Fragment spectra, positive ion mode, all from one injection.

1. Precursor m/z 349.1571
tall (40-100%): 349.1575 [C18H25N2O3S+ (precursor)]
medium (10-40%): 172.0754 [C11H10NO+]; 157.0885 [C11H11N+•]; 170.0962 [C12H12N+]; 114.0915 [C6H12NO+]
short (0-10%): 174.0912 [C11H12NO+]; 171.1036; 334.1344 [C17H22N2O3S+•]; 234.0579 [C12H12NO2S+]; 119.0856 [C9H11+]; 317.1312; 186.0915 [C12H12NO+]; 84.0812 [C5H10N+]; 303.1151; 221.0500; 173.0791; 336.1749; 202.0854; 158.0919; 187.0986; 85.0652 [C5H9O+]; 165.0905 [C10H13O2+]; 82.0656 [C5H8N+]; 146.0961 [C10H12N+]; 120.0890; 86.0968; 202.1227; 156.0807
Assignment: Tentatively COCC1CCCN1S(=O)(=O)c1cccc2c(N(C)C)cccc12 or a related isomer (C18H24N2O3S, [M+H]+). Class: Naphthalenes. (p = 0.52). tR 28.4 min.
Chance of each structure for C18H24N2O3S [M+H]+: COCC1CCCN1S(=O)(=O)c1cccc2c(N(C)C)cccc12 0.33; not listed 0.67

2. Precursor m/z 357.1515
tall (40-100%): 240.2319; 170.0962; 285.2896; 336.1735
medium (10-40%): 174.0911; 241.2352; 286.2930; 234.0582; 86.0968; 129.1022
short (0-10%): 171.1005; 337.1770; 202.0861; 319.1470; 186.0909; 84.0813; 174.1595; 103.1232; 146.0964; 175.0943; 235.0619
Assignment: Small ions: 129.1022 C6H13N2O+, 86.0968 C5H12N+, 84.0813 C5H10N+. No formula scored well. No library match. tR 28.4 min.

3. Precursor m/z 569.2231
tall (40-100%): 170.0962 [C12H12N+]; 169.0884 [C12H11N+•]; 174.0911 [C11H12NO+]
medium (10-40%): 84.0813 [C5H10N+]; 234.0580 [C12H12NO2S+]; 186.0912 [C12H12NO+]; 184.0756; 171.1035; 201.0782 [C10H9N4O+]; 172.0755 [C11H10NO+]; 218.0631 [C12H12NOS+]; 202.0859 [C12H12NO2+]
short (0-10%): 235.0653 [C10H11N4OS+]; 144.0808 [C10H10N+]; 217.0786; 101.1078 [C5H13N2+]; 569.2248 [C29H37N4O4S2+ (precursor)]; 146.0964 [C10H12N+]; 306.1396; 221.0502 [C9H9N4OS+]; 335.1655 [C22H23O3+]; 233.0500 [C10H9N4OS+]; 131.0728; 168.0806; 283.1263; 103.1231; 131.0491; 206.0634
Assignment: Tentatively CN(C)c1cccc2c(S(=O)(=O)NCCCCCNS(=O)(=O)c3cccc4c(N(C)C)cccc34)cccc12 (C29H36N4O4S2, [M+H]+). Class: Naphthalenes. (p = 0.57). tR 28.5 min.
Chance of each structure for C29H36N4O4S2 [M+H]+: CN(C)c1cccc2c(S(=O)(=O)NCCCCCNS(=O)(=O)c3cccc4c(N(C)C)cccc34)cccc12 0.57; CN(C)c1cccc2c(S(=O)(=O)N(CCCCCN)S(=O)(=O)c3cccc4c(N(C)C)cccc34)cccc12 0.07; not listed 0.36

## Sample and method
Source given for the study: environmental samples
Study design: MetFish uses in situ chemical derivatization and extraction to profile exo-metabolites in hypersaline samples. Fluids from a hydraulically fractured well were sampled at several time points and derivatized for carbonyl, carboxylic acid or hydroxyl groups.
Sample: method: carboxylic derivatization
Dataset: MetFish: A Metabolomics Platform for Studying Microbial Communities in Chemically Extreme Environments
Tags: metabolomics, high-salt samples, microbial communities
